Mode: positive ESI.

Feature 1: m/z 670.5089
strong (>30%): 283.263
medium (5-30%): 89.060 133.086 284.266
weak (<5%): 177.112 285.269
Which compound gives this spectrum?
Likely CCCCCCCCCCCCCCCC(=O)OCCOCCOCCOCCOCCOCCOCCOCCOCCO or a close isomer (C34H68O11, [M+NH4]+). Likely class: Fatty Acyls. Retention 346 s.
Structure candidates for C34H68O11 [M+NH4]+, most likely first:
- CCCCCCCCCCCCCCCC(=O)OCCOCCOCCOCCOCCOCCOCCOCCOCCO, p=71%
- something else, p=29%
Assigned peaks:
- 89.060 = C4H9O2+
- 283.263 = C18H35O2+

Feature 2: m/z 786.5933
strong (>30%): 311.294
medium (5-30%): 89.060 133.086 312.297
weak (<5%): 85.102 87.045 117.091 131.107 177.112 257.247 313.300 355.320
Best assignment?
Tentatively CCCCCCCCCCCCCCCCCC(=O)OCCOCCOCCOCCOCCOCCOCCOCCOCCOCCOCCO or a related isomer (C40H80O13, [M+NH4]+). Likely class: Fatty Acyls. Retention 361 s.
Structure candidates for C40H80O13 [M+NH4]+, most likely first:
- CCCCCCCCCCCCCCCCCC(=O)OCCOCCOCCOCCOCCOCCOCCOCCOCCOCCOCCO, p=68%
- something else, p=32%
Assigned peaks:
- 89.060 = C4H9O2+
- 311.294 = C20H39O2+

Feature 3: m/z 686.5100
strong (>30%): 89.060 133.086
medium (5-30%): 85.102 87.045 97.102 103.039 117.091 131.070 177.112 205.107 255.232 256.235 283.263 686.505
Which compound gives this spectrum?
Likely formula C34H68O12 ([M+NH4]+, ion C34H72NO12+). A better scan would help confirm this. Retention 341 s.
Structure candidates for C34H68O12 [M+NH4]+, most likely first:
- CCCCCCCCCCCCCCOCCOCCOCCOCCOCCOCCOCCOCCOCCOCC(=O)O, p=31%
- something else, p=69%
Assigned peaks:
- 85.102 = C6H13+
- 87.045 = C4H7O2+
- 89.060 = C4H9O2+
- 97.102 = C7H13+
- 103.039 = C4H7O3+
- 117.091 = C6H13O2+
- 131.070 = C6H11O3+
- 205.107 = C9H17O5+
- 255.232 = C16H31O2+
- 283.263 = C18H35O2+
- 686.505 = precursor

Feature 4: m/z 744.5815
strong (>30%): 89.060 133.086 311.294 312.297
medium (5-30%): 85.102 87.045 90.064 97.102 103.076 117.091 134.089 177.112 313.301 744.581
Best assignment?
Tentative composition C38H82NO12+. Retention 355 s.
Structure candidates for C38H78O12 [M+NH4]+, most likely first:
- CCCCCCCCCCCCCCCCOCCOCCOCCOCCOCCOCCOCCOCCOCCOCCOCCO, p=41%
- something else, p=59%
Assigned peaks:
- 85.102 = C6H13+
- 87.045 = C4H7O2+
- 89.060 = C4H9O2+
- 97.102 = C7H13+
- 103.076 = C5H11O2+
- 117.091 = C6H13O2+
- 311.294 = C20H39O2+
- 744.581 = precursor

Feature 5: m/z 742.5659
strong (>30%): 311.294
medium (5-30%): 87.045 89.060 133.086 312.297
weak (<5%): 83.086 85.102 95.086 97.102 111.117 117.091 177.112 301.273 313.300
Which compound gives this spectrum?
Tentatively CCCCCCCCCCCCCCCCCC(=O)OCCOCCOCCOCCOCCOCCOCCOCCOCCOCCO or a related isomer (C38H76O12, [M+NH4]+). Likely class: Fatty Acyls. Retention 363 s.
Structure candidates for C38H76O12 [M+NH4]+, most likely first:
- CCCCCCCCCCCCCCCCCC(=O)OCCOCCOCCOCCOCCOCCOCCOCCOCCOCCO, p=69%
- something else, p=31%
Assigned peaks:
- 85.102 = C6H13+
- 87.045 = C4H7O2+
- 89.060 = C4H9O2+
- 311.294 = C20H39O2+

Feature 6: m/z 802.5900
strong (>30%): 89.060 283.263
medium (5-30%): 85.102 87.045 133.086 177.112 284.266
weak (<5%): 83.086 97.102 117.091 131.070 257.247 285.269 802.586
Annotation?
Likely CCCCCCCCCCCCCCCC(=O)OCCOCCOCCOCCOCCOCCOCCOCCOCCOCCOCCOCCO or a close isomer (C40H80O14, [M+NH4]+). Likely class: Fatty Acyls. Retention 349 s.
Structure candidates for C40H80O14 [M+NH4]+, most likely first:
- CCCCCCCCCCCCCCCC(=O)OCCOCCOCCOCCOCCOCCOCCOCCOCCOCCOCCOCCO, p=72%
- something else, p=28%
Assigned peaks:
- 85.102 = C6H13+
- 87.045 = C4H7O2+
- 89.060 = C4H9O2+
- 117.091 = C6H13O2+
- 283.263 = C18H35O2+
- 802.586 = precursor

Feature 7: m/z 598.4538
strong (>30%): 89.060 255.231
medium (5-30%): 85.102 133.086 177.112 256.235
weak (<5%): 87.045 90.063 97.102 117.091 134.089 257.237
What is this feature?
Tentatively CCCCCCCCCCCCCC(=O)OCCOCCOCCOCCOCCOCCOCCOCCO or a related isomer (C30H60O10, [M+NH4]+). Likely class: Fatty Acyls. Retention 335 s.
Structure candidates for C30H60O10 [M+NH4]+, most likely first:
- CCCCCCCCCCCCCC(=O)OCCOCCOCCOCCOCCOCCOCCOCCO, p=66%
- something else, p=34%
Assigned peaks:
- 85.102 = C6H13+
- 89.060 = C4H9O2+
- 255.231 = C16H31O2+

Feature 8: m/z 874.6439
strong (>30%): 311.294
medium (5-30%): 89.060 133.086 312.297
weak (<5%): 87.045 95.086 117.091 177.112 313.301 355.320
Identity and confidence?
Likely formula C44H88O15 ([M+NH4]+, ion C44H92NO15+). Retention 357 s.
Structure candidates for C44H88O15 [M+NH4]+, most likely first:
- CCCCCCCCCCCCCCCCCC(=O)OCCOCCOCCOCCOCCOCCOCCOCCOCCOCCOCCOCCOCCO (in silico), p=22%
- something else, p=78%
Assigned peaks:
- 89.060 = C4H9O2+
- 311.294 = C20H39O2+

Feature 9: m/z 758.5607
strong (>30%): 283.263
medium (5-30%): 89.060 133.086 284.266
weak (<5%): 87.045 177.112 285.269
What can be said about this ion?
Likely CCCCCCCCCCCCCCCC(=O)OCCOCCOCCOCCOCCOCCOCCOCCOCCOCCOCCO or a close isomer (C38H76O13, [M+NH4]+). Likely class: Fatty Acyls. Retention 344 s.
Structure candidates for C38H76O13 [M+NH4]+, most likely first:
- CCCCCCCCCCCCCCCC(=O)OCCOCCOCCOCCOCCOCCOCCOCCOCCOCCOCCO, p=72%
- something else, p=28%
Assigned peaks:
- 89.060 = C4H9O2+
- 283.263 = C18H35O2+

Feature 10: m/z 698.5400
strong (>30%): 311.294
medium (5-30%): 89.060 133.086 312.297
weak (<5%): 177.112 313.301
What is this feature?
Likely CCCCCCCCCCCCCCCCCC(=O)OCCOCCOCCOCCOCCOCCOCCOCCOCCO or a close isomer (C36H72O11, [M+NH4]+). Likely class: Fatty Acyls. Retention 358 s.
Structure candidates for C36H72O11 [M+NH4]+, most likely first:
- CCCCCCCCCCCCCCCCCC(=O)OCCOCCOCCOCCOCCOCCOCCOCCOCCO, p=74%
- something else, p=26%
Assigned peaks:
- 89.060 = C4H9O2+
- 311.294 = C20H39O2+

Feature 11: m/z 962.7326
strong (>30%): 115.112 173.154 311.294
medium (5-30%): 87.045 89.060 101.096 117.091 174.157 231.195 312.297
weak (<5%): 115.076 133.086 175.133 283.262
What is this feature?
Tentative composition C49H104NO16+. Retention 360 s.
Structure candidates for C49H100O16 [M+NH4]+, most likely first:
- CCCCOCC(C)OCC(C)OCC(C)OCC(C)OCC(C)OCC(C)OCC(C)OCC(C)OCC(C)OCC(C)OCC(C)OCC(C)OCC(C)OCC(C)OCC(C)O (in silico), p=13%
- something else, p=87%
Assigned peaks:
- 87.045 = C4H7O2+
- 89.060 = C4H9O2+
- 101.096 = C6H13O+
- 115.112 = C7H15O+
- 117.091 = C6H13O2+
- 173.154 = C10H21O2+
- 175.133 = C9H19O3+
- 231.195 = C13H27O3+
- 311.294 = C20H39O2+

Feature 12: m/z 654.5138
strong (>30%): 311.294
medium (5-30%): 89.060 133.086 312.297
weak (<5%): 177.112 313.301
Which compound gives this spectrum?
Likely CCCCCCCCCCCCCCCCCC(=O)OCCOCCOCCOCCOCCOCCOCCOCCO or a close isomer (C34H68O10, [M+NH4]+). Likely class: Fatty Acyls. Retention 358 s.
Structure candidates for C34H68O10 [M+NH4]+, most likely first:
- CCCCCCCCCCCCCCCCCC(=O)OCCOCCOCCOCCOCCOCCOCCOCCO, p=74%
- something else, p=26%
Assigned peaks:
- 311.294 = C20H39O2+

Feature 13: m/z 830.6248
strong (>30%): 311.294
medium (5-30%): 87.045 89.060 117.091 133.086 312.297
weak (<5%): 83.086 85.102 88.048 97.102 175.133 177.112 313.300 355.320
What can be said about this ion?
Likely CCCCCCCCCCCCCCCCCC(=O)OCCOCCOCCOCCOCCOCCOCCOCCOCCOCCOCCOCCO or a close isomer (C42H84O14, [M+NH4]+). Retention 361 s.
Structure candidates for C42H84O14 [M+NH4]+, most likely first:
- CCCCCCCCCCCCCCCCCC(=O)OCCOCCOCCOCCOCCOCCOCCOCCOCCOCCOCCOCCO, p=73%
- something else, p=27%
Assigned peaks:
- 85.102 = C6H13+
- 87.045 = C4H7O2+
- 89.060 = C4H9O2+
- 117.091 = C6H13O2+
- 311.294 = C20H39O2+

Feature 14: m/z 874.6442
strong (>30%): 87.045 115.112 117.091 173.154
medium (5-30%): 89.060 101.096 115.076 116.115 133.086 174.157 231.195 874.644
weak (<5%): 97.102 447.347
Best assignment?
Likely formula C44H88O15 ([M+NH4]+, ion C44H92NO15+). A better scan would help confirm this. Retention 352 s.
Structure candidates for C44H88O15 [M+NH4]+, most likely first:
- CCCCCCCCCCCCCCCCCC(=O)OCCOCCOCCOCCOCCOCCOCCOCCOCCOCCOCCOCCOCCO (in silico), p=16%
- something else, p=84%
Assigned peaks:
- 87.045 = C4H7O2+
- 89.060 = C4H9O2+
- 97.102 = C7H13+
- 101.096 = C6H13O+
- 115.076 = C6H11O2+
- 115.112 = C7H15O+
- 117.091 = C6H13O2+
- 173.154 = C10H21O2+
- 231.195 = C13H27O3+
- 447.347 = C28H47O4+
- 874.644 = precursor

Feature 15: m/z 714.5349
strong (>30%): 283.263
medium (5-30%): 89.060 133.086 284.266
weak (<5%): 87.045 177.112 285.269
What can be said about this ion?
Likely CCCCCCCCCCCCCCCC(=O)OCCOCCOCCOCCOCCOCCOCCOCCOCCOCCO or a close isomer (C36H72O12, [M+NH4]+). Likely class: Fatty Acyls. Retention 345 s.
Structure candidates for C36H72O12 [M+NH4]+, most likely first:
- CCCCCCCCCCCCCCCC(=O)OCCOCCOCCOCCOCCOCCOCCOCCOCCOCCO, p=74%
- something else, p=26%
Assigned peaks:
- 89.060 = C4H9O2+
- 283.263 = C18H35O2+

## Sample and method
Species: Homo sapiens
Acquired on: Q Exactive
Preparation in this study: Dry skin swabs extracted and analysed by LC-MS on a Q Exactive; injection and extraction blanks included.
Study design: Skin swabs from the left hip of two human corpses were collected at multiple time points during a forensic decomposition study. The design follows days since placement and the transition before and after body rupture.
Sample: time: 2 days since placement; material: skin swab, left hip (dry swab); clinical group: pre rupture
Title: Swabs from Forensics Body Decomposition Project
Tags: Corpse, Swab, Decomposition
